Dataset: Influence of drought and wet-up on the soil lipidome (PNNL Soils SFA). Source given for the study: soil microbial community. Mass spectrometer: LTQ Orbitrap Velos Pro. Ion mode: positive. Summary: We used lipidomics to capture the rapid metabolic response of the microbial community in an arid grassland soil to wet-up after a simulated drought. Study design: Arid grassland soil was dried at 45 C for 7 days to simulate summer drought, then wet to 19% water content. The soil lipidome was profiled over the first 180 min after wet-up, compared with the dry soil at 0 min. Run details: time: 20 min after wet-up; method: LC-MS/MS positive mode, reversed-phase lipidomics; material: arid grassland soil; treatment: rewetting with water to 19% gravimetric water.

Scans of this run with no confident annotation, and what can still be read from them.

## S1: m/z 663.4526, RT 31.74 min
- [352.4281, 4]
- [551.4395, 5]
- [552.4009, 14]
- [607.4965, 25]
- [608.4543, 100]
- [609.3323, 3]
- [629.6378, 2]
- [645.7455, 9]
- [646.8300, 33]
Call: Composition C42H64O4P+; not identified further. This scan alone may not settle the call. Some main peaks are unassigned, so the spectrum may be mixed.

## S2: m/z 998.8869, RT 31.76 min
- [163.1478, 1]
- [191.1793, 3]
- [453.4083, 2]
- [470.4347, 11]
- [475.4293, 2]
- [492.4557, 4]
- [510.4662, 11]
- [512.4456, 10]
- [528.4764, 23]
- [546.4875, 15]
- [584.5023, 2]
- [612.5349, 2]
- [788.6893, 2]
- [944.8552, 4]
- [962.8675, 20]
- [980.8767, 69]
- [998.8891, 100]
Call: Losses from the precursor: H2O to 980.8767, 2 H2O to 962.8675. Formula: undetermined. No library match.

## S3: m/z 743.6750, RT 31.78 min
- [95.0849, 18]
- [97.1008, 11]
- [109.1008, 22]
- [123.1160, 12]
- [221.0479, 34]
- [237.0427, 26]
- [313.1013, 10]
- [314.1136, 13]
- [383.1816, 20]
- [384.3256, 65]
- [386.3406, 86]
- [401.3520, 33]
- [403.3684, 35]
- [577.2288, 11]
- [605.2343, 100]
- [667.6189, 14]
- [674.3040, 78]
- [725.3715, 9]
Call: Ion formula probably C49H88N2NaO+. This scan alone may not settle the call.

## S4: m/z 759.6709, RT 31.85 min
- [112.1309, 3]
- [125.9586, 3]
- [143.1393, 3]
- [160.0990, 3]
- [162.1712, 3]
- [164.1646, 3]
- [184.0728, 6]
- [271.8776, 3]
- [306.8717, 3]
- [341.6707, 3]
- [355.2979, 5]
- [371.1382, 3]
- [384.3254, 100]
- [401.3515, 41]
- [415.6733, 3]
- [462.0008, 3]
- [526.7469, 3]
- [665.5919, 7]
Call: Ranked ion formulas (unconfirmed): C44H92N2O5P+ 0.15. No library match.

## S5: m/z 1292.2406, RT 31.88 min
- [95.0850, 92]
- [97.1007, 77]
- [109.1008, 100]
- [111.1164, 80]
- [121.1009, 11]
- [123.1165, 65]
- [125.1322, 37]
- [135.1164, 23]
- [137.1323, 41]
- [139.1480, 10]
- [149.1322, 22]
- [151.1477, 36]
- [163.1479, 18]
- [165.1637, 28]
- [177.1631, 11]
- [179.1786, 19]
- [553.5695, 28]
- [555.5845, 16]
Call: Fragments with one fitting formula: 165.1637 C12H21+, 163.1479 C12H19+, 151.1477 C11H19+, 149.1322 C11H17+, 139.1480 C10H19+, 137.1323 C10H17+, 135.1164 C10H15+, 125.1322 C9H17+, 123.1165 C9H15+, 121.1009 C9H13+, 111.1164 C8H15+, 109.1008 C8H13+, 97.1007 C7H13+, 95.0850 C7H11+. Formula: undetermined. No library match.

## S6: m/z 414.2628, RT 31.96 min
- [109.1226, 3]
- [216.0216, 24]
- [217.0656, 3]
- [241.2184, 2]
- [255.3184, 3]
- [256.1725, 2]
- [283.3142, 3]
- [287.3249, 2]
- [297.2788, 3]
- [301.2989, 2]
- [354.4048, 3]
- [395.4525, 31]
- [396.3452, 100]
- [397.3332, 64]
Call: Composition C25H36NO4+; not identified further. This scan alone may not settle the call. Some main peaks are unassigned, so the spectrum may be mixed.

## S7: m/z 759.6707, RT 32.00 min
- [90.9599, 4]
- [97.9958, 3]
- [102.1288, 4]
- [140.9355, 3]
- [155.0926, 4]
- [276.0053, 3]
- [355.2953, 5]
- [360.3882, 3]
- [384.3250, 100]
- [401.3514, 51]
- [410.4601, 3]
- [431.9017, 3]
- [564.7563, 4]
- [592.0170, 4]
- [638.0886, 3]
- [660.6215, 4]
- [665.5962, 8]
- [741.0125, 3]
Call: Ranked ion formulas (unconfirmed): C44H92N2O5P+ 0.14. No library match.

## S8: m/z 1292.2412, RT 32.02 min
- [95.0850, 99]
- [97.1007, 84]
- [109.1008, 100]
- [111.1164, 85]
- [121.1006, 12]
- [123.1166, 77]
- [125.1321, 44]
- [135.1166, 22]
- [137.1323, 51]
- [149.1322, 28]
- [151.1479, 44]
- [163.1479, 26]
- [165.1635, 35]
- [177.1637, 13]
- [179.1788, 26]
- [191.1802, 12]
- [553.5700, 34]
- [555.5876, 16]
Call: Fragments with one fitting formula: 165.1635 C12H21+, 163.1479 C12H19+, 151.1479 C11H19+, 149.1322 C11H17+, 137.1323 C10H17+, 135.1166 C10H15+, 125.1321 C9H17+, 123.1166 C9H15+, 121.1006 C9H13+, 111.1164 C8H15+, 109.1008 C8H13+, 97.1007 C7H13+, 95.0850 C7H11+. Formula: undetermined. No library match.

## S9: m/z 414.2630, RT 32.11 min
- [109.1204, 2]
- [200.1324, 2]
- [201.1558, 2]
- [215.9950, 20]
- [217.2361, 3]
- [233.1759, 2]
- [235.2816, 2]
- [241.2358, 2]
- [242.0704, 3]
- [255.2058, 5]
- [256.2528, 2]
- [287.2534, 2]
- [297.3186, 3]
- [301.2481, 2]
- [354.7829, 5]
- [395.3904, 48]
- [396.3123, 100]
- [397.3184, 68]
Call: Composition C25H36NO4+; not identified further. This scan alone may not settle the call. Some main peaks are unassigned, so the spectrum may be mixed.

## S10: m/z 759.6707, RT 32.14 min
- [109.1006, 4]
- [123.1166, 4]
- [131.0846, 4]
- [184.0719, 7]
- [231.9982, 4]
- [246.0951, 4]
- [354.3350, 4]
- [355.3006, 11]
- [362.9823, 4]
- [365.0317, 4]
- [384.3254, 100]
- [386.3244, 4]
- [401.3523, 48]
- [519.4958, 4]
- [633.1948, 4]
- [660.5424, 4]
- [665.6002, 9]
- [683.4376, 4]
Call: Ranked ion formulas (unconfirmed): C44H92N2O5P+ 0.13. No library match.

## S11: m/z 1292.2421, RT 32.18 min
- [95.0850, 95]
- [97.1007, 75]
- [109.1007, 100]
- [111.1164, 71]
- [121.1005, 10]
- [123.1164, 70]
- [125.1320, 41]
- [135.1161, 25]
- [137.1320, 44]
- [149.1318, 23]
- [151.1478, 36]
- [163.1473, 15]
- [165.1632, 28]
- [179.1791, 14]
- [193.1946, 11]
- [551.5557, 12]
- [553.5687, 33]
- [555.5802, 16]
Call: Fragments with one fitting formula: 165.1632 C12H21+, 163.1473 C12H19+, 151.1478 C11H19+, 149.1318 C11H17+, 137.1320 C10H17+, 135.1161 C10H15+, 125.1320 C9H17+, 123.1164 C9H15+, 121.1005 C9H13+, 111.1164 C8H15+, 109.1007 C8H13+, 97.1007 C7H13+, 95.0850 C7H11+. Formula: undetermined. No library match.

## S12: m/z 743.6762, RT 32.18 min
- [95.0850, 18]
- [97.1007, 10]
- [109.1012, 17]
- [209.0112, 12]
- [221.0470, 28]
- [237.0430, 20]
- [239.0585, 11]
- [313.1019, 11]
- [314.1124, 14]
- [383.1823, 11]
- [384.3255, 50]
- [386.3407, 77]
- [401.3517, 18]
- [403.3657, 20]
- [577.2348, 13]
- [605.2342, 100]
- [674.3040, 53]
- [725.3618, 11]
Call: Ion formula probably C49H88N2NaO+. This scan alone may not settle the call.

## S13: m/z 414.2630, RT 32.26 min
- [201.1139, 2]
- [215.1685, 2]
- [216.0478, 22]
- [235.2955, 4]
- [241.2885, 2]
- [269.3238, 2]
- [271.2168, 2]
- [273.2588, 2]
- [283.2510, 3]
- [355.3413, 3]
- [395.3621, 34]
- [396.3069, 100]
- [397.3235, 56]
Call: Ion formula probably C25H36NO4+. This scan alone may not settle the call. Some main peaks are unassigned, so the spectrum may be mixed.

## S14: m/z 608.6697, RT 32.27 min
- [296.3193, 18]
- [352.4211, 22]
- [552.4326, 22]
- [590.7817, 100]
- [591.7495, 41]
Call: Likely inorganic or metal-containing ion. This scan alone may not settle the call.

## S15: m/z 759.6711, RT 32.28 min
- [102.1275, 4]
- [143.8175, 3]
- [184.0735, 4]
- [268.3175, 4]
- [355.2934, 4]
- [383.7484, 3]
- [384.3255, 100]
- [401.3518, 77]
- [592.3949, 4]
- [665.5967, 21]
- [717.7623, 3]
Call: Ranked ion formulas (unconfirmed): C44H92N2O5P+ 0.24. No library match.

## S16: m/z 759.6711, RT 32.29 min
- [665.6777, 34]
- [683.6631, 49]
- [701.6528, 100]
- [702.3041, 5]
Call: Ranked ion formulas (unconfirmed): C44H92N2O5P+ 0.09. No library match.

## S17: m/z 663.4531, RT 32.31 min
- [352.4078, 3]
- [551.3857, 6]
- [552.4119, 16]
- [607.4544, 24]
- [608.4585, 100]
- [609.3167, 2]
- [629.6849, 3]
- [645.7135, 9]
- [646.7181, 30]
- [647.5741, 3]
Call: Composition C42H64O4P+; not identified further. This scan alone may not settle the call. Some main peaks are unassigned, so the spectrum may be mixed.

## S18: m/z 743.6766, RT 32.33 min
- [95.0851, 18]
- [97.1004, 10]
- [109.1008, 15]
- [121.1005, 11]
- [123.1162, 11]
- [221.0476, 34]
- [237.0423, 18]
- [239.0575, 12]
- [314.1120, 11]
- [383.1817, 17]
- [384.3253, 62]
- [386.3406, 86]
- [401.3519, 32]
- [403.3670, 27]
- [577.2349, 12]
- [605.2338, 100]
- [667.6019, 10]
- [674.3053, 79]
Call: Ion formula probably C49H88N2NaO+. This scan alone may not settle the call.

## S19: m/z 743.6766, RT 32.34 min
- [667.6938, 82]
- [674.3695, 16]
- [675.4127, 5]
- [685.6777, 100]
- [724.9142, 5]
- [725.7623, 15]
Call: Ion formula probably C49H88N2NaO+. This scan alone may not settle the call. Some main peaks are unassigned, so the spectrum may be mixed.

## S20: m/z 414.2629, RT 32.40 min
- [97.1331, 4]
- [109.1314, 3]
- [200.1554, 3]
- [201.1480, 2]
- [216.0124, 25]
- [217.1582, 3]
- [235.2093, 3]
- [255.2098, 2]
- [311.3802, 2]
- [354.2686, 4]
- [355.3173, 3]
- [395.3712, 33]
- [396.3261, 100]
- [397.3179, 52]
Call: Ion formula probably C25H36NO4+. This scan alone may not settle the call. Some main peaks are unassigned, so the spectrum may be mixed.

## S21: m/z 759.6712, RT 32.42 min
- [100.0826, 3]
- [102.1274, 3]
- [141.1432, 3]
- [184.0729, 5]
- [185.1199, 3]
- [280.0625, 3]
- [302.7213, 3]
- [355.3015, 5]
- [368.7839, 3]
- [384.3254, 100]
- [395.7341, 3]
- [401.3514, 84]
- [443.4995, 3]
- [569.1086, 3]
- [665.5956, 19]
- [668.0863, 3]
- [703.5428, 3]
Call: Ranked ion formulas (unconfirmed): C44H92N2O5P+ 0.20. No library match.

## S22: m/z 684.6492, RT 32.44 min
- [121.1010, 2]
- [252.2684, 11] (C17H34N+)
- [264.2680, 45] (C18H34N+)
- [265.2521, 18] (C18H33O+)
- [270.2785, 4]
- [280.2633, 2]
- [282.2786, 100] (C18H36NO+)
- [300.2891, 46] (C18H38NO2+)
- [318.2996, 6] (C18H40NO3+)
- [384.3258, 4]
- [384.3831, 8] (C24H50NO2+)
- [385.3288, 5] (C23H45O4+)
- [426.3944, 2]
- [553.6086, 2]
- [630.6189, 6] (C42H80NO2+ loss of 3 H2O)
- [648.6285, 36] (C42H82NO3+ loss of 2 H2O)
- [666.6378, 84] (C42H84NO4+ loss of H2O)
- [684.6393, 8]
Call: A weak lead: Cer 42:0;O4, C42H85NO5, [M+H]+.

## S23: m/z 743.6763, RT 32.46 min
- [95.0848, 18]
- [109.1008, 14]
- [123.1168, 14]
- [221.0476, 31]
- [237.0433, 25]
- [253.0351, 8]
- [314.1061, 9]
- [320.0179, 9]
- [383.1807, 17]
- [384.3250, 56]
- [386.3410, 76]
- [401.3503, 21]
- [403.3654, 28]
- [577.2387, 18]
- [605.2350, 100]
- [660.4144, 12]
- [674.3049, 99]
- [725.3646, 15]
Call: Ion formula probably C49H88N2NaO+. This scan alone may not settle the call.

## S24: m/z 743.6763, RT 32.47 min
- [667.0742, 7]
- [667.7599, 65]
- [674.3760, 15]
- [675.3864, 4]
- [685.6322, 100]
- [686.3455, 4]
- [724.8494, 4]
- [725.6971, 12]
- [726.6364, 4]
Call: Ion formula probably C49H88N2NaO+. This scan alone may not settle the call.

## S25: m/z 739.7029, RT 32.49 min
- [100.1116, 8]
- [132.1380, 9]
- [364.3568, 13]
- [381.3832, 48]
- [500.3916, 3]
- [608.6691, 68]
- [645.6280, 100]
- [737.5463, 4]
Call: Ranked ion formulas (unconfirmed): C49H91N2O2+ 0.50. Under C49H91N2O2+: fragment formulas: 645.6280 C42H81N2O2+, 608.6691 C41H86NO+, 381.3832 C24H49N2O+, 364.3568 C24H46NO+, 132.1380 C7H18NO+, 100.1116 C6H14N+. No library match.
